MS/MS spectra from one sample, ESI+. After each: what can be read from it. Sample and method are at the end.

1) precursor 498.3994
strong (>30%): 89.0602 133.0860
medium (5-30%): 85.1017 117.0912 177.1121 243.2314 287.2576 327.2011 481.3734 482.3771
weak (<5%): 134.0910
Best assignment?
[M+NH4]+ of C25H52O8; a weak lead is CCCCCCCCCCCOCCOCCOCCOCCOCCOCCOCCO or something close to it. Class: Organooxygen compounds. Confidence 0.56. RT = 324 s.
Annotated peaks: 85.1017 C6H13+ | 89.0602 C4H9O2+ | 117.0912 C6H13O2+ | 133.0860 C6H13O3+ | 177.1121 C8H17O4+ | 327.2011 C14H31O8+ | 481.3734 C25H53O8+ (loss of NH3)
Structure candidates for C25H52O8 [M+NH4]+, most likely first: CCCCCCCCCCCOCCOCCOCCOCCOCCOCCOCCO, p=0.56 | something else, p=0.44

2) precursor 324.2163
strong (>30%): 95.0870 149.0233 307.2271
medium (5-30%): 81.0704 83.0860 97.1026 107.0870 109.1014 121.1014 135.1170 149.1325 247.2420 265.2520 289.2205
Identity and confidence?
C18H30NO4+; most likely C18H26O4 as [M+NH4]+. No structure assigned. Confidence 0.97. RT = 324 s.
Annotated peaks: 81.0704 C6H9+ | 83.0860 C6H11+ | 109.1014 C8H13+ | 121.1014 C9H13+ | 135.1170 C10H15+ | 149.0233 C8H5O3+ | 149.1325 C11H17+
Structure candidates for C18H26O4 [M+NH4]+, most likely first: 1-O-butyl 2-O-hexyl benzene-1,2-dicarboxylate, CCCCCCOC(=O)c1ccccc1C(=O)OCCCC, p=0.11 | something else, p=0.89

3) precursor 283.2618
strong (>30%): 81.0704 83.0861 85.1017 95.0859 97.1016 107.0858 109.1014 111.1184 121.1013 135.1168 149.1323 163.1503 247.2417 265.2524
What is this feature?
C18H35O2+; most likely C18H34O2 as [M+H]+. No structure assigned. Class: Fatty Acyls. Confidence 0.87. RT = 324 s.
Annotated peaks: 81.0704 C6H9+ | 83.0861 C6H11+ | 85.1017 C6H13+ | 95.0859 C7H11+ | 97.1016 C7H13+ | 107.0858 C8H11+ | 109.1014 C8H13+ | 121.1013 C9H13+ | 135.1168 C10H15+ | 149.1323 C11H17+ | 247.2417 C18H31+ (loss of 2 H2O) | 265.2524 C18H33O+ (loss of H2O)

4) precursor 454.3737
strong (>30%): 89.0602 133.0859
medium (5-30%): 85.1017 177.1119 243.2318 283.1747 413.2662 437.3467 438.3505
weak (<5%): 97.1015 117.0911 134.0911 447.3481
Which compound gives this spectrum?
[M+NH4]+ of C23H48O7; a weak lead is CCCCCCCCCCCOCCOCCOCCOCCOCCOCCO or something close to it. Confidence 0.66. RT = 325 s.
Annotated peaks: 85.1017 C6H13+ | 89.0602 C4H9O2+ | 97.1015 C7H13+ | 117.0911 C6H13O2+ | 133.0859 C6H13O3+ | 177.1119 C8H17O4+ | 243.2318 C15H31O2+
Structure candidates for C23H48O7 [M+NH4]+, most likely first: CCCCCCCCCCCOCCOCCOCCOCCOCCOCCO, p=0.66 | something else, p=0.34

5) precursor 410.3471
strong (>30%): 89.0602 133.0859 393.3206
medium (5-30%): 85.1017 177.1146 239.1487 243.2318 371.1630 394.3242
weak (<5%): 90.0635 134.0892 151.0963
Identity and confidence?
[M+NH4]+ of C21H44O6; a weak lead is 2-[2-[2-[2-(2-undecoxyethoxy)ethoxy]ethoxy]ethoxy]ethanol, CCCCCCCCCCCOCCOCCOCCOCCOCCO or something close to it. Confidence 0.65. RT = 325 s.
Annotated peaks: 85.1017 C6H13+ | 151.0963 C6H15O4+ | 239.1487 C10H23O6+
Structure candidates for C21H44O6 [M+NH4]+, most likely first: 2-[2-[2-[2-(2-undecoxyethoxy)ethoxy]ethoxy]ethoxy]ethanol, CCCCCCCCCCCOCCOCCOCCOCCOCCO, p=0.65 | CC(C)CCCCCCCCOCCOCCOCCOCCOCCO, p=0.05 | something else, p=0.30

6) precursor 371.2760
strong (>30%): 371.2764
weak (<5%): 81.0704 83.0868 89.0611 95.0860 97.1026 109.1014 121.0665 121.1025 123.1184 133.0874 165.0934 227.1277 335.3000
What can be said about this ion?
Ion formula C19H40NaO5+; adduct and structure open. Another ion of the same compound would help confirm this. RT = 326 s

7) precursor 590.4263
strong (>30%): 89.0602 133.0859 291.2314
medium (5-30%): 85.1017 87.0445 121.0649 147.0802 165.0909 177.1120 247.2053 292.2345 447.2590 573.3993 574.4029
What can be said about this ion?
[M+NH4]+ of C31H56O9; a weak lead is CCCCCCCCCc1ccc(OCCOCCOCCOCCOCCOCCOCCOCCO)cc1 or something close to it. Confidence 0.52. RT = 327 s.
Annotated peaks: 85.1017 C6H13+ | 87.0445 C4H7O2+ | 121.0649 C8H9O+ | 147.0802 C10H11O+ | 165.0909 C10H13O2+ | 247.2053 C17H27O+ | 447.2590 C22H39O9+ | 573.3993 C31H57O9+ (loss of NH3)
Structure candidates for C31H56O9 [M+NH4]+, most likely first: CCCCCCCCCc1ccc(OCCOCCOCCOCCOCCOCCOCCOCCO)cc1, p=0.30 | CCCCCCC(C)(C)c1ccc(OCCOCCOCCOCCOCCOCCOCCOCCO)cc1, p=0.20 | something else, p=0.50

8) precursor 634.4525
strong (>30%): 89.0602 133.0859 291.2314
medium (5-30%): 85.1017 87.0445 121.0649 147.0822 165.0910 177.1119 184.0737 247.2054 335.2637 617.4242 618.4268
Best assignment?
Tentatively Nonoxynol-9, CCCCCCCCCc1ccc(OCCOCCOCCOCCOCCOCCOCCOCCOCCO)cc1 (C33H60O10, [M+NH4]+). Confidence 0.52. RT = 327 s.
Annotated peaks: 85.1017 C6H13+ | 87.0445 C4H7O2+ | 89.0602 C4H9O2+ | 121.0649 C8H9O+ | 133.0859 C6H13O3+ | 165.0910 C10H13O2+ | 177.1119 C8H17O4+ | 247.2054 C17H27O+
Structure candidates for C33H60O10 [M+NH4]+, most likely first: Nonoxynol-9, CCCCCCCCCc1ccc(OCCOCCOCCOCCOCCOCCOCCOCCOCCO)cc1, p=0.52 | CCC(C)CCC(CC)c1ccc(OCCOCCOCCOCCOCCOCCOCCOCCOCCO)cc1, p=0.07 | CCC(C)CC(C)(CC)c1ccc(OCCOCCOCCOCCOCCOCCOCCOCCOCCO)cc1, p=0.06 | CCCCCCC(C)(C)c1ccc(OCCOCCOCCOCCOCCOCCOCCOCCOCCO)cc1, p=0.05 | something else, p=0.30

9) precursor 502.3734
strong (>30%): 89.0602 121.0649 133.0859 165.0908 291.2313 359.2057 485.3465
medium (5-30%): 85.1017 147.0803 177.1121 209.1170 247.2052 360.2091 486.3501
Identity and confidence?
[M+NH4]+ of C27H48O7; a weak lead is CCCCCCCCCc1ccc(OCCOCCOCCOCCOCCOCCO)cc1 or something close to it. Confidence 0.51. RT = 327 s.
Annotated peaks: 85.1017 C6H13+ | 121.0649 C8H9O+ | 147.0803 C10H11O+ | 165.0908 C10H13O2+ | 209.1170 C12H17O3+ | 247.2052 C17H27O+
Structure candidates for C27H48O7 [M+NH4]+, most likely first: CCCCCCC(C)(C)c1ccc(OCCOCCOCCOCCOCCOCCO)cc1, p=0.21 | CCCCCCCCCc1ccc(OCCOCCOCCOCCOCCOCCO)cc1, p=0.14 | something else, p=0.65

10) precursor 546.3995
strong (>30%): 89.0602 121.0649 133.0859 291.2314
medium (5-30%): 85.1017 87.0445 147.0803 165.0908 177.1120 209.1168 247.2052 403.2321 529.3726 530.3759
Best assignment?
[M+NH4]+ of C29H52O8; a weak lead is CCCCCCCCCc1ccc(OCCOCCOCCOCCOCCOCCOCCO)cc1 or something close to it. Confidence 0.52. RT = 328 s.
Annotated peaks: 85.1017 C6H13+ | 87.0445 C4H7O2+ | 121.0649 C8H9O+ | 147.0803 C10H11O+ | 165.0908 C10H13O2+ | 209.1168 C12H17O3+ | 247.2052 C17H27O+
Structure candidates for C29H52O8 [M+NH4]+, most likely first: CCCCCCCCCc1ccc(OCCOCCOCCOCCOCCOCCOCCO)cc1, p=0.22 | CCCCCCC(C)(C)c1ccc(OCCOCCOCCOCCOCCOCCOCCO)cc1, p=0.18 | something else, p=0.60

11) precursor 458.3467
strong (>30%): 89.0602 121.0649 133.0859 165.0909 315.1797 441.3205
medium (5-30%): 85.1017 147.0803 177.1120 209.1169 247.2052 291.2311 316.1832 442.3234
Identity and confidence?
Ion formula C25H48NO6+; adduct and structure open. Class: Benzene and substituted derivatives. Confidence 1.00. RT = 328 s.
Annotated peaks: 85.1017 C6H13+ | 121.0649 C8H9O+ | 147.0803 C10H11O+ | 165.0909 C10H13O2+ | 209.1169 C12H17O3+ | 247.2052 C17H27O+

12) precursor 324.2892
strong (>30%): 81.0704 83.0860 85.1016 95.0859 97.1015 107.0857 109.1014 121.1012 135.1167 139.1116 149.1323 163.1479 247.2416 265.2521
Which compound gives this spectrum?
Ion formula C20H38NO2+; adduct and structure open. Confidence 0.98. RT = 329 s.
Annotated peaks: 81.0704 C6H9+ | 83.0860 C6H11+ | 85.1016 C6H13+ | 95.0859 C7H11+ | 97.1015 C7H13+ | 107.0857 C8H11+ | 109.1014 C8H13+ | 121.1012 C9H13+ | 135.1167 C10H15+ | 139.1116 C9H15O+ | 149.1323 C11H17+ | 163.1479 C12H19+ | 247.2416 C18H31+ (loss of C2H7NO2)

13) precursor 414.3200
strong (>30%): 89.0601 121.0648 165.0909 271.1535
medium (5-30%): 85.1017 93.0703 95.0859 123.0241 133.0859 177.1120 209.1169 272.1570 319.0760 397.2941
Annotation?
Ion formula C23H44NO5+; adduct and structure open. Confidence 1.00. RT = 330 s.
Annotated peaks: 85.1017 C6H13+ | 93.0703 C7H9+ | 95.0859 C7H11+ | 121.0648 C8H9O+ | 165.0909 C10H13O2+ | 209.1169 C12H17O3+

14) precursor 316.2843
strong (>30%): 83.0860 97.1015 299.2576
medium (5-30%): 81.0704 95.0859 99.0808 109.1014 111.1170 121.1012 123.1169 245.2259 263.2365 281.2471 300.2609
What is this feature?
C18H38NO3+; most likely C18H34O3 as [M+NH4]+. No structure assigned. Confidence 0.94. RT = 330 s.
Annotated peaks: 81.0704 C6H9+ | 83.0860 C6H11+ | 95.0859 C7H11+ | 97.1015 C7H13+ | 99.0808 C6H11O+ | 109.1014 C8H13+ | 111.1170 C8H15+ | 121.1012 C9H13+ | 123.1169 C9H15+
Structure candidates for C18H34O3 [M+NH4]+, most likely first: FA 18:1+1O, CCCCCCCCC1OC1CCCCCCCC(=O)O, p=0.29 | 10-Oxooctadecanoic acid, CCCCCCCCC(=O)CCCCCCCCC(=O)O, p=0.25 | 9-Oxooctadecanoic acid, CCCCCCCCCC(=O)CCCCCCCC(=O)O, p=0.04 | something else, p=0.42

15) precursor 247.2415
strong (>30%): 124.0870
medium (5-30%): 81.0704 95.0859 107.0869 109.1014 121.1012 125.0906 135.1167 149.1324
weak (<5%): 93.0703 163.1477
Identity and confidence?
Ion formula C18H31+; adduct and structure open. Some main peaks are unassigned, so the spectrum may be mixed. RT = 330 s

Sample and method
MS platform: Orbitrap (Q-Exactive)
Study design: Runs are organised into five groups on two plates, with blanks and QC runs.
Run type: blank
